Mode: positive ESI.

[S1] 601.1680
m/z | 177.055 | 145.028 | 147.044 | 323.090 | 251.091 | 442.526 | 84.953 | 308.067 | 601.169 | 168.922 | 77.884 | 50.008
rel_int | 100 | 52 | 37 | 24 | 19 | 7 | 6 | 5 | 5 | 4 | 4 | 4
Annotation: Tentative formulas, best first: C31H30NaO11+ (76% of fragment height); C26H34O14P+ (76% of fragment height); C33H29O11+ (76% of fragment height). Retention 315 s.

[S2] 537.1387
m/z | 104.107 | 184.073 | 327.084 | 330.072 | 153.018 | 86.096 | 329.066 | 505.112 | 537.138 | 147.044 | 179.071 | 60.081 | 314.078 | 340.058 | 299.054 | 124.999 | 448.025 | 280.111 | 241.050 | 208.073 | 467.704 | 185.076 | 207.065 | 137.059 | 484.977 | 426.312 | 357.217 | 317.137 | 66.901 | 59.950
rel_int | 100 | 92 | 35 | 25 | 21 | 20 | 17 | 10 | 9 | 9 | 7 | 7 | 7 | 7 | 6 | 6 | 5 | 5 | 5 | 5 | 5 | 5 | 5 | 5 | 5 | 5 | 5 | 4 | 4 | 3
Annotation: Losses from the precursor: CH4O to 505.112. By mass alone: 104.107 C5H14NO+, 86.096 C5H12N+, 60.081 C3H10N+. Possible markers: 104.107 (choline). Retention 320 s.

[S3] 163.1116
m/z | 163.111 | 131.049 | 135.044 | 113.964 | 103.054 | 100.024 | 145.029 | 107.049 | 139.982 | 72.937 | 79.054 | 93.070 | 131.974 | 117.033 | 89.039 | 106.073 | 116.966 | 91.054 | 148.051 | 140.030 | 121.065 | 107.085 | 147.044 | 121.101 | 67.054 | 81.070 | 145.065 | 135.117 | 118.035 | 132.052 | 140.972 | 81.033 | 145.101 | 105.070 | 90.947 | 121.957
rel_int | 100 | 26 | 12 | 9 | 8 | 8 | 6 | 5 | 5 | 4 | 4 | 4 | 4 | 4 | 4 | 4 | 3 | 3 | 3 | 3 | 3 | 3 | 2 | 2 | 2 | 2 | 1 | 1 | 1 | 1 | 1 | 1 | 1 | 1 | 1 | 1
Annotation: Ion formula C11H15O+; adduct and structure open. This scan alone may not settle the call. Retention 322 s.

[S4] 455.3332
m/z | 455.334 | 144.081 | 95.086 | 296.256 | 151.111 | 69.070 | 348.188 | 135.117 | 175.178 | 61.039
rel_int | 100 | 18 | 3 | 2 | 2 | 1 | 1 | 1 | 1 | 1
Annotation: By mass alone: 144.081 C10H10N+, 135.117 C10H15+, 95.086 C7H11+, 69.070 C5H9+. Retention 327 s.

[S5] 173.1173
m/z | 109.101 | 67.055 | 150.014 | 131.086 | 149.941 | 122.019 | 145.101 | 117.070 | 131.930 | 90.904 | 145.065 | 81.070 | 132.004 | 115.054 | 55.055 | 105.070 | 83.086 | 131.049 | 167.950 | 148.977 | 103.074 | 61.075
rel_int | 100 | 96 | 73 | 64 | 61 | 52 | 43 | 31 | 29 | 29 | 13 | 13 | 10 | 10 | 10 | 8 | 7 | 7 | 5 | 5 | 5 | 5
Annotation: Likely formula C9H16O3 ([M+H]+, ion C9H17O3+). Retention 330 s.

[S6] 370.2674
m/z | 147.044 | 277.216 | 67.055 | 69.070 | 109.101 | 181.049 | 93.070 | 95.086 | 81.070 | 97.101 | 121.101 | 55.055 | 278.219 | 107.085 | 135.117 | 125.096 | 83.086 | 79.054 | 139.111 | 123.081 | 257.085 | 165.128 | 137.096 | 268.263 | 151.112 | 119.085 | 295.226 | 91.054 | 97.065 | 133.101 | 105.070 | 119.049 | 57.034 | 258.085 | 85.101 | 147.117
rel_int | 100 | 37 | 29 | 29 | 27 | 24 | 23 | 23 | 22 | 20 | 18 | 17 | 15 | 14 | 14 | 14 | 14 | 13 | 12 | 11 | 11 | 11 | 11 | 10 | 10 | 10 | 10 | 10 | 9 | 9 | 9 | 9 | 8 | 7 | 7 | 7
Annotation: By mass alone: 165.128 C11H17O+, 151.112 C10H15O+, 147.117 C11H15+, 139.111 C9H15O+, 137.096 C9H13O+, 135.117 C10H15+, 133.101 C10H13+, 125.096 C8H13O+, 123.081 C8H11O+, 121.101 C9H13+, 119.085 C9H11+, 109.101 C8H13+, 107.085 C8H11+, 105.070 C8H9+, 97.101 C7H13+, 97.065 C6H9O+, 95.086 C7H11+, 93.070 C7H9+, 91.054 C7H7+, 85.101 C6H13+, 83.086 C6H11+, 81.070 C6H9+, 79.054 C6H7+, 69.070 C5H9+, 67.055 C5H7+, 57.034 C3H5O+, 55.055 C4H7+. Retention 334 s.

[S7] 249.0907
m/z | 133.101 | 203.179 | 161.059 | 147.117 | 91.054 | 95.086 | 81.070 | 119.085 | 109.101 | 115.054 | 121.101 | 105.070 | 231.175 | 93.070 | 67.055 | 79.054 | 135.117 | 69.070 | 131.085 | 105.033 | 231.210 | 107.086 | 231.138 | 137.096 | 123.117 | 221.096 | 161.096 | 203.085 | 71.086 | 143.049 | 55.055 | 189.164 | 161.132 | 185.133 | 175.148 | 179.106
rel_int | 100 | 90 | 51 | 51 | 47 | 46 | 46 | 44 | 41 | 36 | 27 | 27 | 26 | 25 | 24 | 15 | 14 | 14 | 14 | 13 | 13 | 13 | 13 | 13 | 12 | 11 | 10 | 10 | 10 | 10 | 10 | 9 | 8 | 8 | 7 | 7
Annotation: Ion formula probably C17H13O2+. Retention 335 s.

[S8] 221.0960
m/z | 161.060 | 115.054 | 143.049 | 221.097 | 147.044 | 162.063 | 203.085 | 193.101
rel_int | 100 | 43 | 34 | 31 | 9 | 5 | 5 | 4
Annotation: Likely formula C16H12O ([M+H]+, ion C16H13O+). Retention 336 s.

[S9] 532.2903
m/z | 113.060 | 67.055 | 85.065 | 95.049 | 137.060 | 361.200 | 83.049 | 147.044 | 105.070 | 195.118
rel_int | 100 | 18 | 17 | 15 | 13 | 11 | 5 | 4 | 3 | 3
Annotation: Likely iso-Roridine E, CC1=CC(=O)OCC23CCC(C)=CC2OC2CC(OC(=O)C=CC=CC(C(C)O)OCC1)C3(C)C21CO1 or a close isomer (C29H38O8, [M+NH4]+). Retention 344 s.
Annotated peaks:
- m/z 67.055 C5H7+
- m/z 83.049 C5H7O+
- m/z 85.065 C5H9O+
- m/z 95.049 C6H7O+
- m/z 113.060 C6H9O2+
- m/z 137.060 C8H9O2+
- m/z 147.044 C9H7O2+
- m/z 361.200 C21H29O5+
Possible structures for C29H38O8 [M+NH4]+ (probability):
- iso-Roridine E, CC1=CC(=O)OCC23CCC(C)=CC2OC2CC(OC(=O)C=CC=CC(C(C)O)OCC1)C3(C)C21CO1, p=0.39
- Isororidin p, CC1=CC(=O)OCC23CCC(C)=CC2OC2CC(OC(=O)C=CC=CC(O)C(C)OCC1)C3(C)C21CO1, p=0.10
- Miophytocen B, C=C1CCC23COC(=O)C=C(C)CCOC(C(C)O)C=CC=CC(=O)OC4CC5OC2C1CC5(O)C43C, p=0.08
- CC1=CC(=O)OCC23CCC(C)=CC2OC2CC(OC(=O)C=CC=CC(C(C)O)OCC1)C3(C)C1OC21, p=0.08
- other, p=0.35

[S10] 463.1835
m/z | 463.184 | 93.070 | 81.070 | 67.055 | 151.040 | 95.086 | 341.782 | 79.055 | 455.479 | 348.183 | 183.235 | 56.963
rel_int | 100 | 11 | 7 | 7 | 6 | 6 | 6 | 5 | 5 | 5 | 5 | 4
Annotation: [M+Na]+ of C24H28N2O6; best candidate, uncertain: Diferuloyl putrescine, COc1cc(C=CC(=O)NCCCCNC(=O)C=Cc2ccc(O)c(OC)c2)ccc1O. Likely class: Cinnamic acids and derivatives. Another ion of the same compound would help confirm this. Retention 346 s.
Annotated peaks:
- m/z 67.055 C5H7+
- m/z 79.055 C6H7+
- m/z 81.070 C6H9+
- m/z 93.070 C7H9+
- m/z 95.086 C7H11+
- m/z 151.040 C8H7O3+
- m/z 348.183 C22H24N2O2+•
- m/z 463.184 C24H28N2NaO6+ precursor

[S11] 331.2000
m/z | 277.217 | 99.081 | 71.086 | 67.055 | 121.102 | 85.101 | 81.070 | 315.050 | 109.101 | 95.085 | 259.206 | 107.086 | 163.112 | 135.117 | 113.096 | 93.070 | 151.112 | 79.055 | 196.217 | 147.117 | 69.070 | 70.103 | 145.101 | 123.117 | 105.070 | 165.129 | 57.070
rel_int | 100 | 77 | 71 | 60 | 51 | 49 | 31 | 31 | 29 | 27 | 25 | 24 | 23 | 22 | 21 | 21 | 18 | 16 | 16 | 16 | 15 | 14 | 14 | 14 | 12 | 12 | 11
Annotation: By mass alone: 163.112 C11H15O+, 151.112 C10H15O+, 147.117 C11H15+, 135.117 C10H15+, 123.117 C9H15+, 121.102 C9H13+, 113.096 C7H13O+, 109.101 C8H13+, 107.086 C8H11+, 105.070 C8H9+, 99.081 C6H11O+, 95.085 C7H11+, 93.070 C7H9+, 85.101 C6H13+, 81.070 C6H9+, 79.055 C6H7+, 71.086 C5H11+, 69.070 C5H9+, 67.055 C5H7+, 57.070 C4H9+. Retention 351 s.

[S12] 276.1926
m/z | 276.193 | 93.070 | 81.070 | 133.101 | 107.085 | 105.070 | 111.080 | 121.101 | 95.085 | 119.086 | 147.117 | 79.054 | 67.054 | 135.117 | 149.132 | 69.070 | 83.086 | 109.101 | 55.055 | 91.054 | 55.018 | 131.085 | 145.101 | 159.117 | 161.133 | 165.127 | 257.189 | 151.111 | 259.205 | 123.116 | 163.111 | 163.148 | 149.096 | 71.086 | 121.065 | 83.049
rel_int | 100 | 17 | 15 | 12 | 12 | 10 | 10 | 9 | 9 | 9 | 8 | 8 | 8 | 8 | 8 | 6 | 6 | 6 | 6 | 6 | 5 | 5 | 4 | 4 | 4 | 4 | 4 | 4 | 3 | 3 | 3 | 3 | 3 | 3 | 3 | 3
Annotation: Likely formula C15H27NO2 ([M+Na]+, ion C15H27NNaO2+). Another ion of the same compound would help confirm this. Retention 351 s.
Annotated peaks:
- m/z 55.018 C3H3O+
- m/z 55.055 C4H7+
- m/z 67.054 C5H7+
- m/z 69.070 C5H9+
- m/z 71.086 C5H11+
- m/z 79.054 C6H7+
- m/z 81.070 C6H9+
- m/z 83.049 C5H7O+
- m/z 83.086 C6H11+
- m/z 91.054 C7H7+
- m/z 93.070 C7H9+
- m/z 95.085 C7H11+
- m/z 105.070 C8H9+
- m/z 107.085 C8H11+
- m/z 109.101 C8H13+
- m/z 111.080 C7H11O+
- m/z 119.086 C9H11+
- m/z 121.065 C8H9O+
- m/z 121.101 C9H13+
- m/z 123.116 C9H15+
- m/z 131.085 C10H11+
- m/z 133.101 C10H13+
- m/z 135.117 C10H15+
- m/z 145.101 C11H13+
- m/z 147.117 C11H15+
- m/z 149.096 C10H13O+
- m/z 149.132 C11H17+
- m/z 151.111 C10H15O+
- m/z 159.117 C12H15+
- m/z 161.133 C12H17+
- m/z 163.111 C11H15O+
- m/z 163.148 C12H19+
- m/z 165.127 C11H17O+
- m/z 276.193 C15H27NNaO2+ precursor

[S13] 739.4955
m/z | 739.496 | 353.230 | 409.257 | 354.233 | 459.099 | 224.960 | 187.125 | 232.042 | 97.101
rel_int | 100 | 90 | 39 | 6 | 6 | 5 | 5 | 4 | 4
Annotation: Ion formula probably C39H72NaO11+. Retention 358 s.
Annotated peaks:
- m/z 97.101 C7H13+
- m/z 353.230 C18H34NaO5+
- m/z 409.257 C21H38NaO6+
- m/z 739.496 C39H72NaO11+ precursor

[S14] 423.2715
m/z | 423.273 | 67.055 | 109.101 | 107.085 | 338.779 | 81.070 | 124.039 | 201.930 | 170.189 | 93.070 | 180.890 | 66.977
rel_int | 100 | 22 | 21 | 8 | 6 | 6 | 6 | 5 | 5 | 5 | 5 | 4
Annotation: By mass alone: 124.039 C6H6NO2+, 109.101 C8H13+, 107.085 C8H11+, 93.070 C7H9+, 81.070 C6H9+, 67.055 C5H7+. Retention 361 s.

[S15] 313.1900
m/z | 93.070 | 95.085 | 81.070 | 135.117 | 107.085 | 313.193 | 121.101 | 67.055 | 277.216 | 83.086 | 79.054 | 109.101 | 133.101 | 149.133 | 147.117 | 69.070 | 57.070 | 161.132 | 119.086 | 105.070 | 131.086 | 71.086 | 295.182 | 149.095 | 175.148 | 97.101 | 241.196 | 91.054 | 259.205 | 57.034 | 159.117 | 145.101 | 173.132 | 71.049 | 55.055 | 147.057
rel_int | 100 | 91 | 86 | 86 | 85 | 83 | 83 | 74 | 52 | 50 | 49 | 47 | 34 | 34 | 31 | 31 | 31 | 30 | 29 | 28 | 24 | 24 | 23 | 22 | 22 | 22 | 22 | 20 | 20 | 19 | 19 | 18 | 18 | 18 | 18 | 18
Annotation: By mass alone: 173.132 C13H17+, 161.132 C12H17+, 159.117 C12H15+, 149.133 C11H17+, 147.117 C11H15+, 145.101 C11H13+, 135.117 C10H15+, 133.101 C10H13+, 131.086 C10H11+, 121.101 C9H13+, 119.086 C9H11+, 109.101 C8H13+, 107.085 C8H11+, 105.070 C8H9+, 97.101 C7H13+, 95.085 C7H11+, 93.070 C7H9+, 91.054 C7H7+, 83.086 C6H11+, 81.070 C6H9+, 79.054 C6H7+, 71.086 C5H11+, 71.049 C4H7O+, 69.070 C5H9+, 67.055 C5H7+, 57.070 C4H9+, 57.034 C3H5O+, 55.055 C4H7+. Possible markers: 91.054 (benzyl or tropylium). Retention 377 s.

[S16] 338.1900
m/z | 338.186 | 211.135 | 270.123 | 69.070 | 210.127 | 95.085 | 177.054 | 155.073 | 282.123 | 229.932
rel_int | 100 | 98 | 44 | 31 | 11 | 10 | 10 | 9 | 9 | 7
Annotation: By mass alone: 95.085 C7H11+, 69.070 C5H9+. Retention 403 s.

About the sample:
Source given for the study: C57BL/6N
Instrument: Q Exactive
This injection: material: rodent bedding; time: post stress; method: C18 reverse phase, positive mode, Q Exactive; extract: methanol-water (1:1); latitude and longitude as deposited: 42.06 N, 87.67 W
Title: ONR Primary - Stool
Tags: sleep, GNPS, ONR, Stool, Metabolomics
MassIVE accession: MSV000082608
